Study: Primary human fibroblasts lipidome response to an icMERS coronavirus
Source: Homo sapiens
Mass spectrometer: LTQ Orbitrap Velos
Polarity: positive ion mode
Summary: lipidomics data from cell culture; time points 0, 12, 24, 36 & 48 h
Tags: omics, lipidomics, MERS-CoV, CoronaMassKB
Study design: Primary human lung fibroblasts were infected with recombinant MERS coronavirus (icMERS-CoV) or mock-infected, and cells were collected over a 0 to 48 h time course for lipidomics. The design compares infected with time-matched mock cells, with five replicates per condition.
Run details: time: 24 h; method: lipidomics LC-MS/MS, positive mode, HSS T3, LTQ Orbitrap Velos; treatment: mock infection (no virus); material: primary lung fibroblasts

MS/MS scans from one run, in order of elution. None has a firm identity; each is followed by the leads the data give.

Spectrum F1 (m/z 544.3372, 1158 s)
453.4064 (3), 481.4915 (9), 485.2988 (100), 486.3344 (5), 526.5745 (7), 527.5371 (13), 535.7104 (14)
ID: Ion formula probably C26H52NNaO7P+.
Peak formulas, by exact mass: 486.3344 C26H49NO5P+ (loss of H3NaO2) | 485.2988 C24H47NaO6P+ (loss of C2H5NO)

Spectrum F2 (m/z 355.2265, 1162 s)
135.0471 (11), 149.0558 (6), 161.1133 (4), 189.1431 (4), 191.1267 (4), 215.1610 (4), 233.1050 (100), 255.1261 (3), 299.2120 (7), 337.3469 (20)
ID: Ion formula C23H31O3+; adduct and structure open. A better scan would help confirm this. Much of the strong signal is not assigned to this ion.

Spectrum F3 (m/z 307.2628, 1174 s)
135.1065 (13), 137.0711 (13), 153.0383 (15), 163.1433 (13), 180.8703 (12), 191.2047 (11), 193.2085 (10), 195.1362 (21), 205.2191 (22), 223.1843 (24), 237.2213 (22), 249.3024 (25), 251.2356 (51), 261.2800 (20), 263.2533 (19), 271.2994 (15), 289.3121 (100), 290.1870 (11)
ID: Ion formula probably C20H35O2+. Much of the strong signal is not assigned to this ion.

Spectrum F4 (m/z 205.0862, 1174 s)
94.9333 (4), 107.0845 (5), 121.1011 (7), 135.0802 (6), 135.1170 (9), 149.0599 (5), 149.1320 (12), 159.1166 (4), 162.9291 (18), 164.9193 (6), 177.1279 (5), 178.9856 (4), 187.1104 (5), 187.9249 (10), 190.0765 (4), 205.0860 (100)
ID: Ion formula probably C12H13O3+. The call may need more than this one scan.

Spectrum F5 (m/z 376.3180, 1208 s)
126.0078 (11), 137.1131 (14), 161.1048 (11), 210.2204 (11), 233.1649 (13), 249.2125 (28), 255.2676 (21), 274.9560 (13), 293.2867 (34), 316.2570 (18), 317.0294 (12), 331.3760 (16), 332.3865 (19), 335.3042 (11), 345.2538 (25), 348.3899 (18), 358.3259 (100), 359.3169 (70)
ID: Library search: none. Formula: undetermined.

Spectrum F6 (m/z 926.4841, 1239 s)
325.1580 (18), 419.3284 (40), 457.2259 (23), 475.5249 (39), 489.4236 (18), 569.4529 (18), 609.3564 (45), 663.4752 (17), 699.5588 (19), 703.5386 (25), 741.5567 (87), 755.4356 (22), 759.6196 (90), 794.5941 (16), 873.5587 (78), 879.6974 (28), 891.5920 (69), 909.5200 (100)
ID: Ion formula C57H68NO10+; adduct and structure open. A better scan would help confirm this. Much of the strong signal is not assigned to this ion.

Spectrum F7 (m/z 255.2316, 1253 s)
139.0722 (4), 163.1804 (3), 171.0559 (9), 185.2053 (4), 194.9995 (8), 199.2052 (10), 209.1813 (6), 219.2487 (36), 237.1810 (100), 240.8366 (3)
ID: Ion formula C16H31O2+; adduct and structure open. A better scan would help confirm this. Much of the strong signal is not assigned to this ion.

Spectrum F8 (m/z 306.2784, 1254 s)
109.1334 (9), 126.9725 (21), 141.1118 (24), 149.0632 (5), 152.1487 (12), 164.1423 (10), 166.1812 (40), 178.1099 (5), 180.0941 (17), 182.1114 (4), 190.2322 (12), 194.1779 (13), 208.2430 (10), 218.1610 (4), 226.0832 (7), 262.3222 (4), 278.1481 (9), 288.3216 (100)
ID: Ion formula C20H36NO+; adduct and structure open. A better scan would help confirm this. Much of the strong signal is not assigned to this ion.

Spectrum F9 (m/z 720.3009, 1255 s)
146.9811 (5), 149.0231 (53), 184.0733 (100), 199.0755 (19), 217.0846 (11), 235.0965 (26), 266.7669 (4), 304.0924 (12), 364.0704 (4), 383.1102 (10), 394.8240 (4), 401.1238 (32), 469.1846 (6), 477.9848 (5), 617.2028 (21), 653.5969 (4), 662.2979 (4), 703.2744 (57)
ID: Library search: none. Formula: undetermined. Neutral losses: NH3 to 703.2744.

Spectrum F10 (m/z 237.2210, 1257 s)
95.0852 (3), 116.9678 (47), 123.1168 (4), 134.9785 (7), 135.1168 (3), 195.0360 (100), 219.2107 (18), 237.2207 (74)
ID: Ion formula C16H29O+; adduct and structure open. Much of the strong signal is not assigned to this ion.

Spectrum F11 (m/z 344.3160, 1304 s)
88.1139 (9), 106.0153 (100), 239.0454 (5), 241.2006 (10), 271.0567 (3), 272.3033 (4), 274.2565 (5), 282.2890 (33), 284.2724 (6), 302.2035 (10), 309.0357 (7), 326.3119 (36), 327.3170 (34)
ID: Ion formula probably C20H42NO3+. Much of the strong signal is not assigned to this ion.

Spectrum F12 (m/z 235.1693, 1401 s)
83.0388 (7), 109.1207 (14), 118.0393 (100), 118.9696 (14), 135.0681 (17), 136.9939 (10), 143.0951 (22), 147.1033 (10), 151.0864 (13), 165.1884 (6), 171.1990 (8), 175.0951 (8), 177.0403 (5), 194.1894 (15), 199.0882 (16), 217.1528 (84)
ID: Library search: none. Formula: undetermined.

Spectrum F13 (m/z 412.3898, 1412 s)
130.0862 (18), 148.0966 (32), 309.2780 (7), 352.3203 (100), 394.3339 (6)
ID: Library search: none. Formula: undetermined. Small ions: 148.0966 C6H14NO3+, 130.0862 C6H12NO2+.

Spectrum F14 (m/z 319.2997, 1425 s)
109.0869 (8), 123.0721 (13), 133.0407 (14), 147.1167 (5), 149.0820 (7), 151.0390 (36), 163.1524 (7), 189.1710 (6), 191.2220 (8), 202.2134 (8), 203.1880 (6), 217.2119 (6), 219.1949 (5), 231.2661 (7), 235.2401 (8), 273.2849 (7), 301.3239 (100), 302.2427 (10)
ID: Ion formula C22H39O+; adduct and structure open. A better scan would help confirm this. Much of the strong signal is not assigned to this ion.

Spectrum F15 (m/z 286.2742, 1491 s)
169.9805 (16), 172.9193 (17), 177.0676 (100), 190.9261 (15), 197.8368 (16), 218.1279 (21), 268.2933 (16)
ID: Ion formula probably C17H36NO2+.

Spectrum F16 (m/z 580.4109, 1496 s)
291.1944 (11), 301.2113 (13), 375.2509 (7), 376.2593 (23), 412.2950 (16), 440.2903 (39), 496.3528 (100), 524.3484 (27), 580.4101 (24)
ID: Ion formula probably C35H54N3O4+.
Peak formulas, by exact mass: 580.4101 C35H54N3O4+ precursor | 524.3484 C31H46N3O4+ (loss of C4H8) | 496.3528 C30H46N3O3+ (loss of C5H8O) | 440.2903 C26H38N3O3+ | 412.2950 C25H38N3O2+ | 376.2593 C21H34N3O3+ | 301.2113 C15H29N2O4+ | 291.1944 C18H27O3+

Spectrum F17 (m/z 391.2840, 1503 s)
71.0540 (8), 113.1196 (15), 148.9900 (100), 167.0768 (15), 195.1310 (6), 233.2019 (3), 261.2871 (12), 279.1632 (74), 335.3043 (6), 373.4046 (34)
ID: Ion formula probably C24H39O4+. Much of the strong signal is not assigned to this ion.

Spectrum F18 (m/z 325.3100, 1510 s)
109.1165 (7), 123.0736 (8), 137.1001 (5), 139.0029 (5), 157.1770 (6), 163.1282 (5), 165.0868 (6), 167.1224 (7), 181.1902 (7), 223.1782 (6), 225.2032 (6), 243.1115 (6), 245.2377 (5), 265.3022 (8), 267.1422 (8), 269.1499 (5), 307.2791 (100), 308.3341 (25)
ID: Ion formula C21H41O2+; adduct and structure open. A better scan would help confirm this. Much of the strong signal is not assigned to this ion.

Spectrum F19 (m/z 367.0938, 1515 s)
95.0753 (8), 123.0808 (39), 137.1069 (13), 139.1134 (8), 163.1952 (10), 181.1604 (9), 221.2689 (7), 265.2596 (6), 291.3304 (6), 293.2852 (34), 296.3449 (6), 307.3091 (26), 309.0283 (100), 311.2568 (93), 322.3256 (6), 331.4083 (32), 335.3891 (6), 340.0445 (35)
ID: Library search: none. Formula: undetermined. Small ions: 137.1069 C8H13N2+, 123.0808 C8H11O+.

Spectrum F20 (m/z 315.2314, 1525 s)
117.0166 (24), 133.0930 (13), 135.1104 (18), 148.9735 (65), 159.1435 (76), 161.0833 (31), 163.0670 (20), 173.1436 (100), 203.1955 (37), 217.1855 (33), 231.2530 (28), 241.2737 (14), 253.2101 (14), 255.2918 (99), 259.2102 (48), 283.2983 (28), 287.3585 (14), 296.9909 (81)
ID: Ion formula C21H31O2+; adduct and structure open. A better scan would help confirm this. Much of the strong signal is not assigned to this ion.

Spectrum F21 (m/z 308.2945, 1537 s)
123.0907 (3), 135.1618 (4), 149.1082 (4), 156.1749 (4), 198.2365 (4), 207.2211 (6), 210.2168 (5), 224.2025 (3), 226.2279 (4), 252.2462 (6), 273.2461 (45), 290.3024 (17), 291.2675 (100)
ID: Ion formula probably C20H38NO+.
Peak formulas, by exact mass: 291.2675 C20H35O+ (loss of NH3) | 156.1749 C10H22N+

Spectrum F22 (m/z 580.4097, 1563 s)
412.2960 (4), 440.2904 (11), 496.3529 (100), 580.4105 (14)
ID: Ion formula probably C35H54N3O4+.
Peak formulas, by exact mass: 580.4105 C35H54N3O4+ precursor | 496.3529 C30H46N3O3+ (loss of C5H8O) | 440.2904 C26H38N3O3+

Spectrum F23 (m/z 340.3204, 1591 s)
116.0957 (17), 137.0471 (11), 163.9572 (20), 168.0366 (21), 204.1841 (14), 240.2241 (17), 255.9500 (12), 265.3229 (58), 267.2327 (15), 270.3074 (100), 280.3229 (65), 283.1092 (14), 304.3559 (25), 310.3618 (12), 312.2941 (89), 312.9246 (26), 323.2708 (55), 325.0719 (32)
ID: Ion formula probably C21H42NO2+. Much of the strong signal is not assigned to this ion.

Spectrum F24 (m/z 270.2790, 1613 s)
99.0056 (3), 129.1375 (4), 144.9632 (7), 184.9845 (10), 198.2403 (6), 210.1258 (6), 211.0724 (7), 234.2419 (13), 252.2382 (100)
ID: Ion formula probably C17H36NO+. Much of the strong signal is not assigned to this ion.

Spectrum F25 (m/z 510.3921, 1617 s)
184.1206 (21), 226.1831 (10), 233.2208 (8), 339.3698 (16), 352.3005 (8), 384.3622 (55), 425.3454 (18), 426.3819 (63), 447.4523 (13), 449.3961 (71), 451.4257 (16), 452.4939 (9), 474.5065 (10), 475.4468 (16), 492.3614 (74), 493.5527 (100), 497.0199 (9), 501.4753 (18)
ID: Ion formula C26H57NO6P+; adduct and structure open. A better scan would help confirm this.
